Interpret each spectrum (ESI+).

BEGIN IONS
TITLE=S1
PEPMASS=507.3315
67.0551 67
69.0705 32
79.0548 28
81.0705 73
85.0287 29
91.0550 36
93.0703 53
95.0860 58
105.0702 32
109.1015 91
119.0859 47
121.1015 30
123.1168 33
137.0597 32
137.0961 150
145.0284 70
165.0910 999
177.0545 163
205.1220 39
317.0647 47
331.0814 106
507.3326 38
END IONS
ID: C29H47O7+; most likely C29H46O7 as [M+H]+. No structure assigned. Likely class: Prenol lipids. Energy setting: 27.5.
Annotated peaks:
- 67.0551 = C5H7+
- 81.0705 = C6H9+
- 93.0703 = C7H9+
- 95.0860 = C7H11+
- 109.1015 = C8H13+
- 119.0859 = C9H11+
- 137.0961 = C9H13O+
- 145.0284 = C9H5O2+
- 165.0910 = C10H13O2+
- 177.0545 = C10H9O3+
- 507.3326 = precursor

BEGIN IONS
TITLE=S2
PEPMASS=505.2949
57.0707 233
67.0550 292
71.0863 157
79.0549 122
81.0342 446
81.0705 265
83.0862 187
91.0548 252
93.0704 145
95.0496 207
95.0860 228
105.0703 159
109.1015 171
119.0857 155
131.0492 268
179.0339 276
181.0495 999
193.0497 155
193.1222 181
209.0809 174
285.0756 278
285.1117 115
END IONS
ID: Low-mass fragments fit 119.0857 C9H11+, 109.1015 C8H13+, 105.0703 C8H9+, 95.0860 C7H11+, 95.0496 C6H7O+, 93.0704 C7H9+, 91.0548 C7H7+. Energy setting: 27.5.

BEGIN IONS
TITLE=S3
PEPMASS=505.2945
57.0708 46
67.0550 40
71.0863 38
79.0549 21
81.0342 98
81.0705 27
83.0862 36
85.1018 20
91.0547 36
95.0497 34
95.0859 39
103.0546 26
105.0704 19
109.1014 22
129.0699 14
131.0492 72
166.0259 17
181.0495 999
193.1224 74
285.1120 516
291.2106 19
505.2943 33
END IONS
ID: Candidate ion formulas, none certain: C32H41O5+, score 0.81. If right, neutral C32H40O5, [M+H]+. If C32H41O5+: main product ions: 285.1120 C17H17O4+, 193.1224 C12H17O2+, 181.0495 C9H9O4+, 131.0492 C9H7O+, 81.0342 C5H5O+, 67.0550 C5H7+, 57.0708 C4H9+. Energy setting: 27.5.

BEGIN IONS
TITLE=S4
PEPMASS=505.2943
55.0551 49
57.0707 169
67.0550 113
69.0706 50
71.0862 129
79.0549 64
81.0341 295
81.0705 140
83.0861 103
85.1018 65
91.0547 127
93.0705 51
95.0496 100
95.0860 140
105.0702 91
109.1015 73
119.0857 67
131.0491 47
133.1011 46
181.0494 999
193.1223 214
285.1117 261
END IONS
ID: Low-mass fragments fit 119.0857 C9H11+, 109.1015 C8H13+, 105.0702 C8H9+, 95.0860 C7H11+, 95.0496 C6H7O+, 91.0547 C7H7+, 83.0861 C6H11+. Candidate ion formulas, none certain: C32H41O5+, score 0.47. Energy setting: 27.5.

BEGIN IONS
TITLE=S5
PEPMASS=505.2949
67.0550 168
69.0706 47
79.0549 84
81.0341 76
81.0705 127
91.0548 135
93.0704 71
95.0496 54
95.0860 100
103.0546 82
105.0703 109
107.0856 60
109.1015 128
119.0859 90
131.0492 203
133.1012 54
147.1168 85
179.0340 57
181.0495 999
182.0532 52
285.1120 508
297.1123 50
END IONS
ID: Candidate ion formulas, none certain: C32H41O5+, score 0.73. If C32H41O5+: fragment formulas: 297.1123 C18H17O4+, 285.1120 C17H17O4+, 181.0495 C9H9O4+, 179.0340 C9H7O4+, 147.1168 C11H15+, 133.1012 C10H13+, 131.0492 C9H7O+, 119.0859 C9H11+, 109.1015 C8H13+, 107.0856 C8H11+, 105.0703 C8H9+, 103.0546 C8H7+, 95.0860 C7H11+, 95.0496 C6H7O+, 93.0704 C7H9+, 91.0548 C7H7+, 81.0705 C6H9+, 81.0341 C5H5O+, 79.0549 C6H7+, 69.0706 C5H9+, 67.0550 C5H7+. Energy setting: 27.5.

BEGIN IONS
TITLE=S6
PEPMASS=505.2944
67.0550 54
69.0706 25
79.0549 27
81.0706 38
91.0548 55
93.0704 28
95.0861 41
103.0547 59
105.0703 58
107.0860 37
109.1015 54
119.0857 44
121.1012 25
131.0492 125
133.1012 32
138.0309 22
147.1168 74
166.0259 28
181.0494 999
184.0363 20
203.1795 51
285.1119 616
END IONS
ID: Candidate ion formulas, none certain: C32H41O5+, score 0.81; C24H45N2O7S+, score 0.09. If right, neutral C32H40O5, [M+H]+. If C32H41O5+: peaks explained: 285.1119 C17H17O4+, 203.1795 C15H23+, 181.0494 C9H9O4+, 147.1168 C11H15+, 131.0492 C9H7O+, 119.0857 C9H11+, 109.1015 C8H13+, 105.0703 C8H9+, 103.0547 C8H7+, 95.0861 C7H11+, 91.0548 C7H7+, 67.0550 C5H7+. Energy setting: 27.5.

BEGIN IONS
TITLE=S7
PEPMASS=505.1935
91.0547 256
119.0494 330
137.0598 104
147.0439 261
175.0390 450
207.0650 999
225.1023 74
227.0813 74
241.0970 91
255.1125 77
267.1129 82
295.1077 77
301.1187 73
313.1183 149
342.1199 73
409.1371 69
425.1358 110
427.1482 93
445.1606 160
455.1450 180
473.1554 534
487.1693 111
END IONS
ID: Low-mass fragments fit 137.0598 C8H9O2+, 91.0547 C7H7+. Energy setting: 27.5.

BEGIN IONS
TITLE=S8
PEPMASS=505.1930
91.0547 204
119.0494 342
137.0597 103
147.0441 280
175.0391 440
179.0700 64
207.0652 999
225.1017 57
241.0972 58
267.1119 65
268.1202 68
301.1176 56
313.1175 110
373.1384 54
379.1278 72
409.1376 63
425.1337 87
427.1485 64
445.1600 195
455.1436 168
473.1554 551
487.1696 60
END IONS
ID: Low-mass fragments fit 137.0597 C8H9O2+, 91.0547 C7H7+. Energy setting: 27.5.

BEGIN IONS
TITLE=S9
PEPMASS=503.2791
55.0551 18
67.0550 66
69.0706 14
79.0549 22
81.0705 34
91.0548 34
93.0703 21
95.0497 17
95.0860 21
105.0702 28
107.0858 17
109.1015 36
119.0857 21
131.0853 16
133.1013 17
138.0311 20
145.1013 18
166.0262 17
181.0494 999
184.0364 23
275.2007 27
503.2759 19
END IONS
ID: Candidate ion formulas, none certain: C32H39O5+, score 0.71. If C32H39O5+: assigned ions: 181.0494 C9H9O4+, 67.0550 C5H7+. Energy setting: 27.5.

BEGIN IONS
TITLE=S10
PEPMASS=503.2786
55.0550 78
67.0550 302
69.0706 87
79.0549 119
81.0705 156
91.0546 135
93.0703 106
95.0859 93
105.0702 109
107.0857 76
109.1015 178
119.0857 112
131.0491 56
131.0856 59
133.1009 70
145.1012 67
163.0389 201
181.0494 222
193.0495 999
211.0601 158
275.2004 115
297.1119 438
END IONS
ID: Low-mass fragments fit 145.1012 C11H13+, 133.1009 C10H13+, 131.0856 C10H11+, 119.0857 C9H11+, 109.1015 C8H13+, 107.0857 C8H11+, 105.0702 C8H9+, 95.0859 C7H11+, 93.0703 C7H9+, 91.0546 C7H7+. Energy setting: 27.5.

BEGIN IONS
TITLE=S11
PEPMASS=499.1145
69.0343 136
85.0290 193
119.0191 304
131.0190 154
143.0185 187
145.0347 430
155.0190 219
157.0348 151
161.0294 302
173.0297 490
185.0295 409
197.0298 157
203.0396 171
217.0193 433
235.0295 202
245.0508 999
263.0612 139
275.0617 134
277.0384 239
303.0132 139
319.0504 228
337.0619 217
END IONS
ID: Neutral losses: C6H10O5 to 337.0619. Low-mass fragments fit 85.0290 C4H5O2+. Candidate ion formulas, none certain: C22H24N2NaO8S+, score 0.25. Energy setting: 27.5.

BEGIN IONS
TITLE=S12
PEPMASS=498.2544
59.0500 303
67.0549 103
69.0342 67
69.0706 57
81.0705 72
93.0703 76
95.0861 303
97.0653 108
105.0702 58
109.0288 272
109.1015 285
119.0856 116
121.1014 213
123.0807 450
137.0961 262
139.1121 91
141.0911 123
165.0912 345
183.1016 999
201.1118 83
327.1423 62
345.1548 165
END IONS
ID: Tentative composition C21H40NO12+. Energy setting: 27.5.
Annotated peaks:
- 59.0500 = C3H7O+
- 67.0549 = C5H7+
- 69.0342 = C4H5O+
- 69.0706 = C5H9+
- 81.0705 = C6H9+
- 93.0703 = C7H9+
- 95.0861 = C7H11+
- 97.0653 = C6H9O+
- 105.0702 = C8H9+
- 109.0288 = C6H5O2+
- 109.1015 = C8H13+
- 119.0856 = C9H11+
- 121.1014 = C9H13+
- 123.0807 = C8H11O+
- 137.0961 = C9H13O+
- 139.1121 = C9H15O+
- 141.0911 = C8H13O2+
- 165.0912 = C10H13O2+
- 183.1016 = C10H15O3+
- 201.1118 = C10H17O4+

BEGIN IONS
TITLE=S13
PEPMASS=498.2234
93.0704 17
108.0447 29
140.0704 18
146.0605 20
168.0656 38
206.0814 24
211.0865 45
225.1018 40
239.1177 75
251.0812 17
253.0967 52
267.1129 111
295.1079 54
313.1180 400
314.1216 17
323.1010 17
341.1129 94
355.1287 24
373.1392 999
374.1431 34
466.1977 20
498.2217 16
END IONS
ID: Candidate ion formulas, none certain: C26H32N3O7+, score 0.51. If right, neutral C26H31N3O7, [M+H]+. If C26H32N3O7+: peaks explained: 373.1392 C19H21N2O6+, 341.1129 C18H17N2O5+, 313.1180 C17H17N2O4+, 295.1079 C17H15N2O3+, 267.1129 C16H15N2O2+, 253.0967 C15H13N2O2+, 239.1177 C15H15N2O+, 225.1018 C14H13N2O+, 211.0865 C13H11N2O+. Energy setting: 27.5.

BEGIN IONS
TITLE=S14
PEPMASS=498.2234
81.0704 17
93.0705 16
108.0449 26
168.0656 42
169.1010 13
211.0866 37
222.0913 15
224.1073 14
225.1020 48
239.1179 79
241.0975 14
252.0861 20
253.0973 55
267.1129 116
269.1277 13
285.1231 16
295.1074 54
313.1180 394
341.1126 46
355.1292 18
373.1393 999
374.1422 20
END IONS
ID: Candidate ion formulas, none certain: C26H32N3O7+, score 0.48. Energy setting: 27.5.

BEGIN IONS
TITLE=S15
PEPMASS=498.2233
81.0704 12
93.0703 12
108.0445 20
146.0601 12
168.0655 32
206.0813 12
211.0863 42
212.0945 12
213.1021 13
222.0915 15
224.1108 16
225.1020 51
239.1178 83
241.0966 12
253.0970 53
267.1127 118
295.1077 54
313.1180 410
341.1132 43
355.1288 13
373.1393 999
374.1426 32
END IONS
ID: Candidate ion formulas, none certain: C26H32N3O7+, score 0.51. If right, neutral C26H31N3O7, [M+H]+. If C26H32N3O7+: peaks explained: 373.1393 C19H21N2O6+, 341.1132 C18H17N2O5+, 313.1180 C17H17N2O4+, 295.1077 C17H15N2O3+, 267.1127 C16H15N2O2+, 253.0970 C15H13N2O2+, 239.1178 C15H15N2O+, 225.1020 C14H13N2O+, 211.0863 C13H11N2O+. Energy setting: 27.5.

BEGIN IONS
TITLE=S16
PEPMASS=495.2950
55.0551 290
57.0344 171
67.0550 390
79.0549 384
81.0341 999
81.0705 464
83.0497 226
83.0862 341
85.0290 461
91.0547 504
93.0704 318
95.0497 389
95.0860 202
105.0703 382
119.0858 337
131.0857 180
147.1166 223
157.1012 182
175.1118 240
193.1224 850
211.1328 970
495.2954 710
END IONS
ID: Tentative composition C27H43O8+. Energy setting: 27.5.
Annotated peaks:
- 55.0551 = C4H7+
- 57.0344 = C3H5O+
- 67.0550 = C5H7+
- 79.0549 = C6H7+
- 81.0341 = C5H5O+
- 81.0705 = C6H9+
- 83.0497 = C5H7O+
- 83.0862 = C6H11+
- 85.0290 = C4H5O2+
- 91.0547 = C7H7+
- 93.0704 = C7H9+
- 95.0497 = C6H7O+
- 95.0860 = C7H11+
- 105.0703 = C8H9+
- 119.0858 = C9H11+
- 131.0857 = C10H11+
- 147.1166 = C11H15+
- 157.1012 = C12H13+
- 175.1118 = C12H15O+
- 193.1224 = C12H17O2+
- 211.1328 = C12H19O3+
- 495.2954 = precursor

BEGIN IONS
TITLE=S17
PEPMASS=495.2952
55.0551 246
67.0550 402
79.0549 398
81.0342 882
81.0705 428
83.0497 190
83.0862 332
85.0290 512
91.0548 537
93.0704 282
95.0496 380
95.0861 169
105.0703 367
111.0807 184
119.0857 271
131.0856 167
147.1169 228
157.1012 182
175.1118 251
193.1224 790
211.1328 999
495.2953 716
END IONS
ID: Tentative composition C27H43O8+. Energy setting: 27.5.
Annotated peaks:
- 55.0551 = C4H7+
- 67.0550 = C5H7+
- 79.0549 = C6H7+
- 81.0342 = C5H5O+
- 81.0705 = C6H9+
- 83.0497 = C5H7O+
- 83.0862 = C6H11+
- 85.0290 = C4H5O2+
- 91.0548 = C7H7+
- 93.0704 = C7H9+
- 95.0496 = C6H7O+
- 95.0861 = C7H11+
- 105.0703 = C8H9+
- 111.0807 = C7H11O+
- 119.0857 = C9H11+
- 131.0856 = C10H11+
- 147.1169 = C11H15+
- 157.1012 = C12H13+
- 175.1118 = C12H15O+
- 193.1224 = C12H17O2+
- 211.1328 = C12H19O3+
- 495.2953 = precursor

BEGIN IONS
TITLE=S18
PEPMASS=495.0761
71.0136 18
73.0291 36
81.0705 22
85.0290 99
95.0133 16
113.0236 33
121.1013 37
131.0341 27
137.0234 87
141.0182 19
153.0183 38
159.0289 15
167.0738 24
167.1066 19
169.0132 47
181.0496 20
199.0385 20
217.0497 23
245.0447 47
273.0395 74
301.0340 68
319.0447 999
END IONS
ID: Tentatively Myricetin 3-glucuronide, O=C(O)C1OC(Oc2c(-c3cc(O)c(O)c(O)c3)oc3cc(O)cc(O)c3c2=O)C(O)C(O)C1O or a related isomer (C21H18O14, [M+H]+). Likely class: Flavonoids. Energy setting: 27.5.
Annotated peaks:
- 85.0290 = C4H5O2+
- 137.0234 = C7H5O3+
- 169.0132 = C7H5O5+
- 245.0447 = C13H9O5+
- 273.0395 = C14H9O6+
- 301.0340 = C15H9O7+ (loss of C6H10O7)
- 319.0447 = C15H11O8+ (loss of C6H8O6)
Chance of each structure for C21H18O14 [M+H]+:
- Myricetin 3-glucuronide, O=C(O)C1OC(Oc2c(-c3cc(O)c(O)c(O)c3)oc3cc(O)cc(O)c3c2=O)C(O)C(O)C1O, p=0.63
- other, p=0.37

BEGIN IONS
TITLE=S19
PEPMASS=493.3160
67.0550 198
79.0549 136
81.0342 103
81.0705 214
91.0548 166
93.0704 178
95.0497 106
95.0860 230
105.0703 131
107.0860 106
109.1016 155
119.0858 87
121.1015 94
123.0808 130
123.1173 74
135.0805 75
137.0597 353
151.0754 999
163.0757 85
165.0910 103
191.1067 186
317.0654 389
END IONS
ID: C28H45O7+; most likely C28H44O7 as [M+H]+. No structure assigned. Likely class: Prenol lipids. Energy setting: 27.5.
Annotated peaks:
- 67.0550 = C5H7+
- 79.0549 = C6H7+
- 81.0342 = C5H5O+
- 81.0705 = C6H9+
- 91.0548 = C7H7+
- 93.0704 = C7H9+
- 95.0497 = C6H7O+
- 95.0860 = C7H11+
- 105.0703 = C8H9+
- 107.0860 = C8H11+
- 109.1016 = C8H13+
- 119.0858 = C9H11+
- 121.1015 = C9H13+
- 123.0808 = C8H11O+
- 123.1173 = C9H15+
- 135.0805 = C9H11O+
- 137.0597 = C8H9O2+
- 151.0754 = C9H11O2+
- 163.0757 = C10H11O2+
- 165.0910 = C10H13O2+
- 191.1067 = C12H15O2+

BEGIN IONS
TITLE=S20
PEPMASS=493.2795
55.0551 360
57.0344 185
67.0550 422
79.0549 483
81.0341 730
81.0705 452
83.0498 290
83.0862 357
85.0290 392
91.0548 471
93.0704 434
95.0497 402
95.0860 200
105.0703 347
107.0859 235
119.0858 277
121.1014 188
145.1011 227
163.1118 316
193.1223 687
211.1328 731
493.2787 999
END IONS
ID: Tentative composition C27H41O8+. Energy setting: 27.5.
Annotated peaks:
- 55.0551 = C4H7+
- 57.0344 = C3H5O+
- 67.0550 = C5H7+
- 79.0549 = C6H7+
- 81.0341 = C5H5O+
- 81.0705 = C6H9+
- 83.0498 = C5H7O+
- 83.0862 = C6H11+
- 85.0290 = C4H5O2+
- 91.0548 = C7H7+
- 93.0704 = C7H9+
- 95.0497 = C6H7O+
- 95.0860 = C7H11+
- 105.0703 = C8H9+
- 107.0859 = C8H11+
- 119.0858 = C9H11+
- 121.1014 = C9H13+
- 145.1011 = C11H13+
- 163.1118 = C11H15O+
- 193.1223 = C12H17O2+
- 211.1328 = C12H19O3+
- 493.2787 = precursor

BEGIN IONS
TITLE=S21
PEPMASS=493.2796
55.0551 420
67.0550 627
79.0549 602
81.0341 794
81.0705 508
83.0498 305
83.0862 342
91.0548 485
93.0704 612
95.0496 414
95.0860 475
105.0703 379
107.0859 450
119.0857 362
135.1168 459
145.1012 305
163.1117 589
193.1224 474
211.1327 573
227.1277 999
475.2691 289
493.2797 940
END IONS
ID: Tentative composition C27H41O8+. Energy setting: 27.5.
Annotated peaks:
- 55.0551 = C4H7+
- 67.0550 = C5H7+
- 79.0549 = C6H7+
- 81.0341 = C5H5O+
- 81.0705 = C6H9+
- 83.0498 = C5H7O+
- 83.0862 = C6H11+
- 91.0548 = C7H7+
- 93.0704 = C7H9+
- 95.0496 = C6H7O+
- 95.0860 = C7H11+
- 105.0703 = C8H9+
- 107.0859 = C8H11+
- 119.0857 = C9H11+
- 135.1168 = C10H15+
- 145.1012 = C11H13+
- 163.1117 = C11H15O+
- 193.1224 = C12H17O2+
- 211.1327 = C12H19O3+
- 227.1277 = C12H19O4+
- 475.2691 = C27H39O7+ (loss of H2O)
- 493.2797 = precursor

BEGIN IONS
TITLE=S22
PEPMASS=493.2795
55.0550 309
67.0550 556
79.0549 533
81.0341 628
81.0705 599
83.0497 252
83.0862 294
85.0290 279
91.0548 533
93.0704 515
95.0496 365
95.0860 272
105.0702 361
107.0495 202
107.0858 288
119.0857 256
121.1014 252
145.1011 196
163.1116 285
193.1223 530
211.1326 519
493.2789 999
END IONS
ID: Tentative composition C27H41O8+. Energy setting: 27.5.
Annotated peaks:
- 55.0550 = C4H7+
- 67.0550 = C5H7+
- 79.0549 = C6H7+
- 81.0341 = C5H5O+
- 81.0705 = C6H9+
- 83.0497 = C5H7O+
- 83.0862 = C6H11+
- 85.0290 = C4H5O2+
- 91.0548 = C7H7+
- 93.0704 = C7H9+
- 95.0496 = C6H7O+
- 95.0860 = C7H11+
- 105.0702 = C8H9+
- 107.0495 = C7H7O+
- 107.0858 = C8H11+
- 119.0857 = C9H11+
- 121.1014 = C9H13+
- 145.1011 = C11H13+
- 163.1116 = C11H15O+
- 193.1223 = C12H17O2+
- 211.1326 = C12H19O3+
- 493.2789 = precursor

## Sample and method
Organism listed for the study: Carya illinoinensis
Instrument: Q Exactive
Dataset: Reference metabolome of Carya illinoinensis, several tissues, redundant spectra removed
